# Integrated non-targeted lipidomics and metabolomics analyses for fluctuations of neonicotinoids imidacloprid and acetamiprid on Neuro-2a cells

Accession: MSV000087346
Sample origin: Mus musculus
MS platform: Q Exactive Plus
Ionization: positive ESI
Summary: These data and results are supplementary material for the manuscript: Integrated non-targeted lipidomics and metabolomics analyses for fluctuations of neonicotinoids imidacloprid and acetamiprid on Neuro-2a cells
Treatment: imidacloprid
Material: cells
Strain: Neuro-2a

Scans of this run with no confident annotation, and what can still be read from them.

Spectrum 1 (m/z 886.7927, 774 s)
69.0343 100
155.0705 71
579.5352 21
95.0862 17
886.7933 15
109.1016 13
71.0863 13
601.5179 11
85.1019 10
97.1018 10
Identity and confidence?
Fragments with one fitting formula: 109.1016 C8H13+, 97.1018 C7H13+, 95.0862 C7H11+, 85.1019 C6H13+, 71.0863 C5H11+, 69.0343 C4H5O+. No formula scored well. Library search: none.

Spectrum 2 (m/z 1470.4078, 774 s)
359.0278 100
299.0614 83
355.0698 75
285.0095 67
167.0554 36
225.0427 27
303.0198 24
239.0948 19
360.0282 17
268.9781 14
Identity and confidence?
Reads as siloxane background ion.

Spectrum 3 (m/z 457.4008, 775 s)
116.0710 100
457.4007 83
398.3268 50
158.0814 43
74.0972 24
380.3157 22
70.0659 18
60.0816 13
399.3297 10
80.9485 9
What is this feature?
Candidate ion formulas, none certain: C26H53N2O4+, score 0.55. Top candidate: [M+H]+ of C26H52N2O4. Assuming C26H53N2O4+: assigned ions: 398.3268 C23H44NO4+, 380.3157 C23H42NO3+, 158.0814 C7H12NO3+, 116.0710 C5H10NO2+, 74.0972 C4H12N+, 70.0659 C4H8N+, 60.0816 C3H10N+. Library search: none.

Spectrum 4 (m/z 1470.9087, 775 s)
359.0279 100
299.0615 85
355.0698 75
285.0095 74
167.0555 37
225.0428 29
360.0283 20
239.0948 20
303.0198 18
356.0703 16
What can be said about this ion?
Reads as siloxane background ion.

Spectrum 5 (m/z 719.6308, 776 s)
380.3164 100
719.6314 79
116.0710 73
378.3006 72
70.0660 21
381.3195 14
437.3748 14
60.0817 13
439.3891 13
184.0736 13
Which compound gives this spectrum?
Fragments with one fitting formula: 116.0710 C5H10NO2+, 70.0660 C4H8N+, 60.0817 C3H10N+. Often a marker: 70.0660 (proline immonium); isomers are possible. Candidate ion formulas, none certain: C44H83N2O5+, score 0.50. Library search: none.

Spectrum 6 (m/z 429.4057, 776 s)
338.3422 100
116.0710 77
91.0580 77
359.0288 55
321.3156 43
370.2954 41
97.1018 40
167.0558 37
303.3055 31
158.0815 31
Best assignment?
Neutral losses: C3H9NO2 to 338.3422. Fragments with one fitting formula: 116.0710 C5H10NO2+, 97.1018 C7H13+. No formula scored well. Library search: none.

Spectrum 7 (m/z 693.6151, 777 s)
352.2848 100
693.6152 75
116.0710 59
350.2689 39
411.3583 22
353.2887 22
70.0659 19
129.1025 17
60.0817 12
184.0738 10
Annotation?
Fragments with one fitting formula: 116.0710 C5H10NO2+, 70.0659 C4H8N+, 60.0817 C3H10N+. Often a marker: 70.0659 (proline immonium); isomers are possible. No formula scored well. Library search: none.

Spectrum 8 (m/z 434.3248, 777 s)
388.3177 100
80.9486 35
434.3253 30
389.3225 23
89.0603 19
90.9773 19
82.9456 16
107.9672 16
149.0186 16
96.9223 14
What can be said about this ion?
Fragments with one fitting formula: 89.0603 C4H9O2+. Often a marker: 89.0603 (polyethylene glycol unit); isomers are possible. No formula scored well. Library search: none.

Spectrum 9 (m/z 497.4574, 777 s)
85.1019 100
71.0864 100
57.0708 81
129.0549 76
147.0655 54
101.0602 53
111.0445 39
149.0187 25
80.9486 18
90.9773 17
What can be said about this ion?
Candidate ion formulas, none certain: C31H61O4+, score 0.88. Top candidate: [M+H]+ of C31H60O4. Assuming C31H61O4+: fragments: 147.0655 C6H11O4+, 129.0549 C6H9O3+, 111.0445 C6H7O2+, 101.0602 C5H9O2+, 85.1019 C6H13+, 71.0864 C5H11+, 57.0708 C4H9+. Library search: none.

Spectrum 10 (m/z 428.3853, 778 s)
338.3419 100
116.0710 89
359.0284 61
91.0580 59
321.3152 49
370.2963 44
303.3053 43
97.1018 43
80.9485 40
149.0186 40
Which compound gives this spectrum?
Fragments with one fitting formula: 116.0710 C5H10NO2+, 97.1018 C7H13+. No formula scored well. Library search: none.

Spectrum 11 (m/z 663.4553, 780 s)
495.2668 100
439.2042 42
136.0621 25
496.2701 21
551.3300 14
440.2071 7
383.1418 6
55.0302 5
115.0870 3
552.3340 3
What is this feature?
Likely Tris(2,4-di-tert-butylphenyl)phosphate, CC(C)(C)c1ccc(OP(=O)(Oc2ccc(C(C)(C)C)cc2C(C)(C)C)Oc2ccc(C(C)(C)C)cc2C(C)(C)C)c(C(C)(C)C)c1 (C42H63O4P, [M+H]+). Class: Organic phosphoric acids and derivatives.
Structure candidates for C42H63O4P [M+H]+, most likely first: Tris(2,4-di-tert-butylphenyl)phosphate, CC(C)(C)c1ccc(OP(=O)(Oc2ccc(C(C)(C)C)cc2C(C)(C)C)Oc2ccc(C(C)(C)C)cc2C(C)(C)C)c(C(C)(C)C)c1 (80%); not listed (20%)
Assigned peaks: m/z 551.3300 C34H48O4P+; m/z 495.2668 C30H40O4P+; m/z 439.2042 C26H32O4P+; m/z 383.1418 C22H24O4P+

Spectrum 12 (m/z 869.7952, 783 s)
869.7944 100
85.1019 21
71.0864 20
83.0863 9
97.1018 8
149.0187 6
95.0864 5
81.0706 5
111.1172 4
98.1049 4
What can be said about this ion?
Ion formula probably C55H106NaO5+.
Assigned peaks: m/z 869.7944 C55H106NaO5+ precursor; m/z 111.1172 C8H15+; m/z 97.1018 C7H13+; m/z 95.0864 C7H11+; m/z 85.1019 C6H13+; m/z 83.0863 C6H11+; m/z 81.0706 C6H9+; m/z 71.0864 C5H11+

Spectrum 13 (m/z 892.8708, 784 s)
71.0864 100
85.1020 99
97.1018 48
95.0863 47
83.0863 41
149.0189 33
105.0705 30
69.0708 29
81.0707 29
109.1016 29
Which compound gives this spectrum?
Fragments with one fitting formula: 109.1016 C8H13+, 105.0705 C8H9+, 97.1018 C7H13+, 95.0863 C7H11+, 85.1020 C6H13+, 83.0863 C6H11+, 81.0707 C6H9+, 71.0864 C5H11+, 69.0708 C5H9+. No formula scored well. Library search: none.

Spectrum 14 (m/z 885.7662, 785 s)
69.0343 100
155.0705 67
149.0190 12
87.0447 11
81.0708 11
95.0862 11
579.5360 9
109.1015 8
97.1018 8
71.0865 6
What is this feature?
Ion formula probably C55H106KO5+.
Assigned peaks: m/z 579.5360 C37H71O4+; m/z 155.0705 C8H11O3+; m/z 109.1015 C8H13+; m/z 97.1018 C7H13+; m/z 95.0862 C7H11+; m/z 87.0447 C4H7O2+; m/z 81.0708 C6H9+; m/z 71.0865 C5H11+; m/z 69.0343 C4H5O+

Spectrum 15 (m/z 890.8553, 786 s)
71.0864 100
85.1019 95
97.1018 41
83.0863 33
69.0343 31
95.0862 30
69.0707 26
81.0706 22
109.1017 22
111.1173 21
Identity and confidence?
Ion formula probably C57H112NO5+.
Assigned peaks: m/z 111.1173 C8H15+; m/z 109.1017 C8H13+; m/z 97.1018 C7H13+; m/z 95.0862 C7H11+; m/z 85.1019 C6H13+; m/z 83.0863 C6H11+; m/z 81.0706 C6H9+; m/z 71.0864 C5H11+; m/z 69.0707 C5H9+; m/z 69.0343 C4H5O+

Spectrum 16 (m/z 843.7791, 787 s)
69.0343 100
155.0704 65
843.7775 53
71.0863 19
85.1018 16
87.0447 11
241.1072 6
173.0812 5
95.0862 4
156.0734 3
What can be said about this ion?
Ion formula probably C53H104NaO5+.
Assigned peaks: m/z 843.7775 C53H104NaO5+ precursor; m/z 173.0812 C8H13O4+; m/z 155.0704 C8H11O3+; m/z 87.0447 C4H7O2+; m/z 85.1018 C6H13+; m/z 71.0863 C5H11+; m/z 69.0343 C4H5O+

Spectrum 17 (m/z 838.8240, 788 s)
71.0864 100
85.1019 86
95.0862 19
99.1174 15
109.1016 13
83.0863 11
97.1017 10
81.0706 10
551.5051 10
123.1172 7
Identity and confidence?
Ion formula probably C53H108NO5+.
Assigned peaks: m/z 109.1016 C8H13+; m/z 99.1174 C7H15+; m/z 97.1017 C7H13+; m/z 95.0862 C7H11+; m/z 85.1019 C6H13+; m/z 83.0863 C6H11+; m/z 81.0706 C6H9+; m/z 71.0864 C5H11+

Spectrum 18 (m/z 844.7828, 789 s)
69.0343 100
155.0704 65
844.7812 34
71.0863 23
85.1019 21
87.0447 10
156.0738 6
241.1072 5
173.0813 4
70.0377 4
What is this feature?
Fragments with one fitting formula: 87.0447 C4H7O2+, 85.1019 C6H13+, 71.0863 C5H11+, 69.0343 C4H5O+. No formula scored well. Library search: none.

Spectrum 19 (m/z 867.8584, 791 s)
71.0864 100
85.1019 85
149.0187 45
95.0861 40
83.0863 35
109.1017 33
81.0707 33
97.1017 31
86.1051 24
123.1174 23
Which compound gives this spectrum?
Ion formula probably C55H112NO5+. What was isolated is the M+1 isotope of that ion.

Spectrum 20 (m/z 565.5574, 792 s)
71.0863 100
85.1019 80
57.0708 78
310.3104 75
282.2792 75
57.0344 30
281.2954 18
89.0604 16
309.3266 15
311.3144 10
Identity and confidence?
Candidate ion formulas, none certain: C37H73O3+, score 0.64. Top candidate: [M+H]+ of C37H72O3. Assuming C37H73O3+: main product ions: 85.1019 C6H13+, 71.0863 C5H11+, 57.0708 C4H9+, 57.0344 C3H5O+. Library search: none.

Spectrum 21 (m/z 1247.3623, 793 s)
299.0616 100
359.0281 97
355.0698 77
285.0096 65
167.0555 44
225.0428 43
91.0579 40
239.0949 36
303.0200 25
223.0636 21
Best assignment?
Reads as siloxane background ion.

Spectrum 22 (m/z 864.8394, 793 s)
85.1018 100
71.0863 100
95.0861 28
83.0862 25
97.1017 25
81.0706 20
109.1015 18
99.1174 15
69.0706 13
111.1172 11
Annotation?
Ion formula probably C55H110NO5+.
Assigned peaks: m/z 111.1172 C8H15+; m/z 109.1015 C8H13+; m/z 99.1174 C7H15+; m/z 97.1017 C7H13+; m/z 95.0861 C7H11+; m/z 85.1018 C6H13+; m/z 83.0862 C6H11+; m/z 81.0706 C6H9+; m/z 71.0863 C5H11+; m/z 69.0706 C5H9+

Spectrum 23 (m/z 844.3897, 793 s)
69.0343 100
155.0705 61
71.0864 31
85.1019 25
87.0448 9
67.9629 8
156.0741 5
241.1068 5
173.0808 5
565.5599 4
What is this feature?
Fragments with one fitting formula: 87.0448 C4H7O2+, 85.1019 C6H13+, 71.0864 C5H11+, 69.0343 C4H5O+. No formula scored well. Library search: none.

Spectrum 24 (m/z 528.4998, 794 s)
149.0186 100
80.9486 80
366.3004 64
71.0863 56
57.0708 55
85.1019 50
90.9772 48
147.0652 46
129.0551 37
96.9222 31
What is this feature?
Ion formula C32H66NO4+; adduct and structure open. This ion alone may not settle the call.
Assigned peaks: m/z 147.0652 C6H11O4+; m/z 129.0551 C6H9O3+; m/z 85.1019 C6H13+; m/z 71.0863 C5H11+; m/z 57.0708 C4H9+

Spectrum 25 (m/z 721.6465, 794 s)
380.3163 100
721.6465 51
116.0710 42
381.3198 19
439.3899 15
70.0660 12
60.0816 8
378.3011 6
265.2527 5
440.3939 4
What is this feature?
Fragments with one fitting formula: 116.0710 C5H10NO2+, 70.0660 C4H8N+, 60.0816 C3H10N+. Candidate ion formulas, none certain: C44H85N2O5+, score 0.31. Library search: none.

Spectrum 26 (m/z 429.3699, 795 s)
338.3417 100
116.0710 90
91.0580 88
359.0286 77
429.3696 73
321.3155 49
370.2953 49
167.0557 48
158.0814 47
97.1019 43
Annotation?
Fragments with one fitting formula: 116.0710 C5H10NO2+, 97.1019 C7H13+. No formula scored well. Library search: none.

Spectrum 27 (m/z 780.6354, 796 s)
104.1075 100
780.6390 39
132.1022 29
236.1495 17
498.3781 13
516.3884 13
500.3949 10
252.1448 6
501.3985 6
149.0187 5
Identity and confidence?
Ion C46H86NO8+, likely [M+H]+ of C46H85NO8; structure open.
Assigned peaks: m/z 780.6390 C46H86NO8+ precursor; m/z 500.3949 C28H54NO6+; m/z 252.1448 C10H22NO6+; m/z 236.1495 C10H22NO5+; m/z 132.1022 C6H14NO2+; m/z 104.1075 C5H14NO+

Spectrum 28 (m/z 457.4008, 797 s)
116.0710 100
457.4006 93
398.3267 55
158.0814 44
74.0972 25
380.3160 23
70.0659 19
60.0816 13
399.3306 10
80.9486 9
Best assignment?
Candidate ion formulas, none certain: C26H53N2O4+, score 0.56. Top candidate: [M+H]+ of C26H52N2O4. Assuming C26H53N2O4+: fragment formulas: 398.3267 C23H44NO4+, 380.3160 C23H42NO3+, 158.0814 C7H12NO3+, 116.0710 C5H10NO2+, 74.0972 C4H12N+, 70.0659 C4H8N+, 60.0816 C3H10N+. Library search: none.

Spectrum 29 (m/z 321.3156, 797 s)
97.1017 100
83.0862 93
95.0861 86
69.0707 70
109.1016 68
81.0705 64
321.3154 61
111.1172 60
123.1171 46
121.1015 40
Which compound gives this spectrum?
Ion C22H41O+, likely [M+H-H2O]+ of C22H42O2; structure open. Class: Fatty Acyls.
Assigned peaks: m/z 321.3154 C22H41O+ precursor; m/z 121.1015 C9H13+; m/z 111.1172 C8H15+; m/z 109.1016 C8H13+; m/z 97.1017 C7H13+; m/z 95.0861 C7H11+; m/z 83.0862 C6H11+; m/z 81.0705 C6H9+; m/z 69.0707 C5H9+

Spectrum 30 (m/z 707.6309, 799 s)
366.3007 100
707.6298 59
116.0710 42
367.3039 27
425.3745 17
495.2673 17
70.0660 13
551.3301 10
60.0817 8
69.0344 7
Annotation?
Fragments with one fitting formula: 116.0710 C5H10NO2+, 70.0660 C4H8N+, 69.0344 C4H5O+, 60.0817 C3H10N+. Candidate ion formulas, none certain: C43H83N2O5+, score 0.21. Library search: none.

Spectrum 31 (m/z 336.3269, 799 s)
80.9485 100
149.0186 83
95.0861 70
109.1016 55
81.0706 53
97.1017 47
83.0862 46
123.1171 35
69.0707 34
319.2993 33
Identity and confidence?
Ion formula probably C22H42NO+.
Assigned peaks: m/z 109.1016 C8H13+; m/z 97.1017 C7H13+; m/z 95.0861 C7H11+; m/z 83.0862 C6H11+; m/z 81.0706 C6H9+; m/z 69.0707 C5H9+

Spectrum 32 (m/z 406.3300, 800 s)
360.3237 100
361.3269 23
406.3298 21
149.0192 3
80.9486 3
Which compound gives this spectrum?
Ion formula probably C23H45NNaO3+. This scan alone may not settle the call.
Structure candidates for C23H45NO3 [M+Na]+, most likely first: Serinolamide A, CCCCCCCCCCCCCC=CCCC(=O)N(C)C(CO)COC (19%); 11-(dodecanoylamino)undecanoic acid, CCCCCCCCCCCC(=O)NCCCCCCCCCCC(=O)O (3%); not listed (78%)
Assigned peaks: m/z 406.3298 C23H45NNaO3+ precursor; m/z 360.3237 C22H43NNaO+ loss of CH2O2

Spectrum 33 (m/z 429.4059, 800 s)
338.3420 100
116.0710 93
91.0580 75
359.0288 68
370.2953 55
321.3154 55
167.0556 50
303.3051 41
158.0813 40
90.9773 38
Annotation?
Fragments with one fitting formula: 116.0710 C5H10NO2+. No formula scored well. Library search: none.

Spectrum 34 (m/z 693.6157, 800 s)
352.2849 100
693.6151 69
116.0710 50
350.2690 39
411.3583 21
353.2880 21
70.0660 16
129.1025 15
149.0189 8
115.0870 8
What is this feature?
Fragments with one fitting formula: 116.0710 C5H10NO2+, 115.0870 C5H11N2O+, 70.0660 C4H8N+. Often a marker: 70.0660 (proline immonium); isomers are possible. Candidate ion formulas, none certain: C42H81N2O5+, score 0.24. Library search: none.
